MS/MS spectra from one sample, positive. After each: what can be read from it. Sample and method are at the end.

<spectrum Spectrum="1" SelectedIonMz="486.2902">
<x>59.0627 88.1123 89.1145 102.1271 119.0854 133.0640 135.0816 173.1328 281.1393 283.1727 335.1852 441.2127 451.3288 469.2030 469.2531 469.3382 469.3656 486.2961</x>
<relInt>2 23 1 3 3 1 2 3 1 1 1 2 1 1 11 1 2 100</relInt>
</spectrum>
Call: Fragments with one fitting formula: 173.1328 C13H17+, 119.0854 C9H11+, 102.1271 C6H16N+, 88.1123 C5H14N+. RT = 61 s

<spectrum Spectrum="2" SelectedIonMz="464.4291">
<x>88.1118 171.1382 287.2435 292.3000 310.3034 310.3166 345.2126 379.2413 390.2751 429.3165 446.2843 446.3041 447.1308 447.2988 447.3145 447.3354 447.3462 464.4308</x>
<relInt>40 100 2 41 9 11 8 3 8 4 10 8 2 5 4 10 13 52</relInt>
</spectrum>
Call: Fragments with one fitting formula: 171.1382 C10H19O2+, 88.1118 C5H14N+. RT = 133 s

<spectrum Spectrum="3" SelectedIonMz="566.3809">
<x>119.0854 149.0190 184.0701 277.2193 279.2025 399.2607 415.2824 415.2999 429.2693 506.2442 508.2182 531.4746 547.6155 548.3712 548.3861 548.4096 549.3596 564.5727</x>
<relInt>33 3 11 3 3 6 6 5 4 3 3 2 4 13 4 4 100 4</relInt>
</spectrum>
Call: Neutral losses: H2O to 548.3712. Fragments with one fitting formula: 119.0854 C9H11+. RT = 212 s

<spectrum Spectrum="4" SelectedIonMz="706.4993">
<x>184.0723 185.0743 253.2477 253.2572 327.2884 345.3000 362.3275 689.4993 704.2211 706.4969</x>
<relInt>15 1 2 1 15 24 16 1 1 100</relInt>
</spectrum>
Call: Candidate ion formulas, none certain: C37H73NO9P+ (score 0.22, explains 82%). RT = 198 s

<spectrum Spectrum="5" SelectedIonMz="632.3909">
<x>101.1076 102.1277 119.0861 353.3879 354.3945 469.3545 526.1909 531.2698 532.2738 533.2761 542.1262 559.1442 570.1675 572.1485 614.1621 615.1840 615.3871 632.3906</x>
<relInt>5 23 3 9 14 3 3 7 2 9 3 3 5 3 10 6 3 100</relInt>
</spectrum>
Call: Fragments with one fitting formula: 119.0861 C9H11+, 102.1277 C6H16N+, 101.1076 C5H13N2+. RT = 173 s

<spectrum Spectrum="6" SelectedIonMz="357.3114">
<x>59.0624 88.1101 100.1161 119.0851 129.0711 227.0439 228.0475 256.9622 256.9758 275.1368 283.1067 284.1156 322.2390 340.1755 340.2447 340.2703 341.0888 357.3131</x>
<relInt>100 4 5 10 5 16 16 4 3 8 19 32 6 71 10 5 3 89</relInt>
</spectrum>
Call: Best ion formula, uncertain: C20H41N2O3+. This ion alone may not settle the call. Some main peaks are unassigned, so the spectrum may be mixed. RT = 63 s

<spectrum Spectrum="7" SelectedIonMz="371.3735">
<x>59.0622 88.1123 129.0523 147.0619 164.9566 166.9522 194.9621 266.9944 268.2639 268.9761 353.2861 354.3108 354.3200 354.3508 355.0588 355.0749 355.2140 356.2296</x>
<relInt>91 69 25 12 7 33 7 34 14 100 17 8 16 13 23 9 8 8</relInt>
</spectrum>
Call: Fragments with one fitting formula: 88.1123 C5H14N+. RT = 181 s

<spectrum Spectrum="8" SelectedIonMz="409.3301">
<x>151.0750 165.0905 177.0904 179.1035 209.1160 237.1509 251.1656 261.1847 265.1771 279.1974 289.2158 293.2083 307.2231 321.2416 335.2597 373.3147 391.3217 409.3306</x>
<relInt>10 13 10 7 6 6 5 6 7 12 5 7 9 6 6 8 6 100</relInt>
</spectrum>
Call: Best ion formula, uncertain: C25H45O4+. This scan alone may not settle the call. RT = 120 s

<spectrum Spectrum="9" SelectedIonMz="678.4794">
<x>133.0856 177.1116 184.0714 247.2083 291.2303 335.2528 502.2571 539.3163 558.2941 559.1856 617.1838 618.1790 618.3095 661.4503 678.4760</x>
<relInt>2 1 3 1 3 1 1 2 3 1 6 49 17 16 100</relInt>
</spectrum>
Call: Best ion formula, uncertain: C35H68NO11+. This scan alone may not settle the call. RT = 83 s

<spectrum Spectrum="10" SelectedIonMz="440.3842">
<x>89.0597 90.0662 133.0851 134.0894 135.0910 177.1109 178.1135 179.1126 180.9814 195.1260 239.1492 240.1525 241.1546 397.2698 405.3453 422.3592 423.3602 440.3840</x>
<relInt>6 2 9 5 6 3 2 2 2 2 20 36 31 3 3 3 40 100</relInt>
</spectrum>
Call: Fragments with one fitting formula: 135.0910 C8H11N2+, 89.0597 C4H9O2+. RT = 126 s

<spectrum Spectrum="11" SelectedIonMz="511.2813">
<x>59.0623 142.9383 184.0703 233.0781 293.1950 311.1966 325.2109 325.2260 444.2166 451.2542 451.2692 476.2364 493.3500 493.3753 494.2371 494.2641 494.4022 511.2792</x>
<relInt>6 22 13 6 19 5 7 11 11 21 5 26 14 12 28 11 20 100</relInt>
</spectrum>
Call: Unassigned. RT = 190 s

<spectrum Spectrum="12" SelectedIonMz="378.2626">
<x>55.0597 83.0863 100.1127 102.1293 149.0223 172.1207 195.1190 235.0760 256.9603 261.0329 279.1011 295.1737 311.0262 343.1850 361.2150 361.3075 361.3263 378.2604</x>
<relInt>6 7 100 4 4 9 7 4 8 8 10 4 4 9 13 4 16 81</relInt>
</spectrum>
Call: Fragments with one fitting formula: 100.1127 C6H14N+, 83.0863 C6H11+. RT = 176 s

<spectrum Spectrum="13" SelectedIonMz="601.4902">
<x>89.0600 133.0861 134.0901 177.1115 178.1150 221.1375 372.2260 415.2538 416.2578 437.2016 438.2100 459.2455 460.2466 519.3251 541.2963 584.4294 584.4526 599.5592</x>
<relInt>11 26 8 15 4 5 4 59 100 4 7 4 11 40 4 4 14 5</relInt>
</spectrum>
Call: Fragments with one fitting formula: 133.0861 C6H13O3+, 89.0600 C4H9O2+. RT = 96 s

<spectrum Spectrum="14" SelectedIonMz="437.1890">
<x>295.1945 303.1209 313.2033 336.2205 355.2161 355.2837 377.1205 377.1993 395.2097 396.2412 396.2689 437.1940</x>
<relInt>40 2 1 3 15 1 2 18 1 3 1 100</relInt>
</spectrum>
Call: Candidate ion formulas, none certain: C25H29N2O3S+ (score 0.30, explains 78%). RT = 136 s

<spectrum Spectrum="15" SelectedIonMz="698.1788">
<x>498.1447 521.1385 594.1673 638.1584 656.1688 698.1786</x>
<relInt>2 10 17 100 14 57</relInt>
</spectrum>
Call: Neutral losses: C2H2O to 656.1688, C2H4O2 to 638.1584. Candidate ion formulas, none certain: C26H36NO21+ (score 0.34, explains 95%). RT = 175 s

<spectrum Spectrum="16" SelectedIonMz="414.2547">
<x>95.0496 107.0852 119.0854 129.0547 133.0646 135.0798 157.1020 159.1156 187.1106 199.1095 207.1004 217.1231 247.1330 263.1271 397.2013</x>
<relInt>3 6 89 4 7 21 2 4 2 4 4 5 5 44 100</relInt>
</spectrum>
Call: Fragments with one fitting formula: 119.0854 C9H11+, 107.0852 C8H11+. RT = 58 s

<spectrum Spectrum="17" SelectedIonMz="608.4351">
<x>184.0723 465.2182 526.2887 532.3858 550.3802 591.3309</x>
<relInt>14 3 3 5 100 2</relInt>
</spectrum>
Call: Best ion formula, uncertain: C29H63NNaO10+. This ion alone may not settle the call. Some main peaks are unassigned, so the spectrum may be mixed. RT = 153 s

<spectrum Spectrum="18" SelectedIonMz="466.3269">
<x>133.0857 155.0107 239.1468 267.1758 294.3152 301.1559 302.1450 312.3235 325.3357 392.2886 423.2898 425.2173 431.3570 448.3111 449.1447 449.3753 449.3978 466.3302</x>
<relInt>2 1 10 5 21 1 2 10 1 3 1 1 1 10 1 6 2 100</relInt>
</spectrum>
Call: Best ion formula, uncertain: C23H49NO6P+. This scan alone may not settle the call. RT = 179 s

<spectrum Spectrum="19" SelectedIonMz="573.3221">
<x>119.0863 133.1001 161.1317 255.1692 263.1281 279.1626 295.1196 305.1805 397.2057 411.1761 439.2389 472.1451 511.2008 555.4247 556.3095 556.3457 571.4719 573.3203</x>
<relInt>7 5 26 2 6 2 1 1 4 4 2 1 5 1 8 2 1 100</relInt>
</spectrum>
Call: Fragments with one fitting formula: 161.1317 C12H17+, 119.0863 C9H11+. RT = 190 s

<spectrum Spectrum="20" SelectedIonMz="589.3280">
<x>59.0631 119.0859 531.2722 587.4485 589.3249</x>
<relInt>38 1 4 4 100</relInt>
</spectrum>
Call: Best ion formula, uncertain: C35H45N2O6+. This ion alone may not settle the call. RT = 134 s

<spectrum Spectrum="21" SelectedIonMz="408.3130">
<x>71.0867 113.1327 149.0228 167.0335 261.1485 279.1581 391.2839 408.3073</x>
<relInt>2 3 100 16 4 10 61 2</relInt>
<ion>"" "" "C8H5O3+" "C8H7O4+" "" "C16H23O4+" "C24H39O4+ (NH3 lost)" "C24H42NO4+ (precursor)"</ion>
</spectrum>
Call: Ion C24H42NO4+, likely [M+NH4]+ of C24H38O4; structure open. Class: Benzene and substituted derivatives. RT = 204 s.
Candidates for C24H38O4 [M+NH4]+, with the chance of each: Bis(2-ethylhexyl) terephthalate, CCCCC(CC)COC(=O)c1ccc(C(=O)OCC(CC)CCCC)cc1 (0.30); bis(2-ethylhexyl) benzene-1,3-dicarboxylate, CCCCC(CC)COC(=O)c1cccc(C(=O)OCC(CC)CCCC)c1 (0.09); dioctyl benzene-1,4-dicarboxylate, CCCCCCCCOC(=O)c1ccc(C(=O)OCCCCCCCC)cc1 (0.06); bis(6-methylheptyl) benzene-1,3-dicarboxylate, CC(C)CCCCCOC(=O)c1cccc(C(=O)OCCCCCC(C)C)c1 (0.04); dioctyl benzene-1,3-dicarboxylate, CCCCCCCCOC(=O)c1cccc(C(=O)OCCCCCCCC)c1 (0.04); something else (0.47)

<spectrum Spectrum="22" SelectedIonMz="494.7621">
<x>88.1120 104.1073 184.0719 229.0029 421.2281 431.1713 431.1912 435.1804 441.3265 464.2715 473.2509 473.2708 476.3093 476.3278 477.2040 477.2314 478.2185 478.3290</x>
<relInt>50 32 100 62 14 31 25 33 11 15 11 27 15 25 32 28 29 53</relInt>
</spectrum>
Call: Fragments with one fitting formula: 104.1073 C5H14NO+, 88.1120 C5H14N+. RT = 101 s

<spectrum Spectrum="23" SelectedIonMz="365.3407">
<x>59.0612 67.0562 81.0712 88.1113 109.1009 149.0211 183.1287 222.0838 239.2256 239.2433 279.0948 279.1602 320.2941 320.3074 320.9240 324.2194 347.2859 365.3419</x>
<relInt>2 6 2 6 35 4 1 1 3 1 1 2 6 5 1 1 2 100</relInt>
<ion>"" "" "" "" "C8H13+" "" "" "" "" "" "" "" "" "" "" "" "" "C24H45O2+ (precursor)"</ion>
</spectrum>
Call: Best ion formula, uncertain: C24H45O2+. This scan alone may not settle the call. RT = 221 s

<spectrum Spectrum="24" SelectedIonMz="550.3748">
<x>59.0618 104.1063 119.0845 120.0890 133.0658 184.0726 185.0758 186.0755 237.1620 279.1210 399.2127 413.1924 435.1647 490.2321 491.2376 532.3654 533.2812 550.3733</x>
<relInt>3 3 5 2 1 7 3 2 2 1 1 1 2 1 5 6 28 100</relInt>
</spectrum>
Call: Neutral losses: H2O to 532.3654. Fragments with one fitting formula: 119.0845 C9H11+, 104.1063 C5H14NO+. RT = 121 s

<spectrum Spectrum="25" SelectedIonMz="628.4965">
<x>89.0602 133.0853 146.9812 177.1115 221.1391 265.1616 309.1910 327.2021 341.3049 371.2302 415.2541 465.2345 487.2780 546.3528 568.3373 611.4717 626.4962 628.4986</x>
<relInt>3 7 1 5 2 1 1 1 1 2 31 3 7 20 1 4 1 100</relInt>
<ion>"C4H9O2+" "C6H13O3+" "" "C8H17O4+" "C10H21O5+" "" "" "" "" "" "C18H39O10+" "" "" "" "" "C32H67O10+ (NH3 lost)" "" ""</ion>
</spectrum>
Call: Ion C32H70NO10+, likely [M+NH4]+ of C32H66O10; structure open. RT = 137 s.
Candidates for C32H66O10 [M+NH4]+, with the chance of each: CCCCCCCCCCCCCCOCCOCCOCCOCCOCCOCCOCCOCCOCCO (0.44); CCCCCCCCCCCCC(C)OCCOCCOCCOCCOCCOCCOCCOCCOCCO (in silico) (0.03); something else (0.53)

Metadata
Organism or sample type: Mus musculus
Sample metadata: time: 24 weeks of age; material: plasma; treatment: high-fat diet plus streptozotocin; strain: C57BL/6
Dataset: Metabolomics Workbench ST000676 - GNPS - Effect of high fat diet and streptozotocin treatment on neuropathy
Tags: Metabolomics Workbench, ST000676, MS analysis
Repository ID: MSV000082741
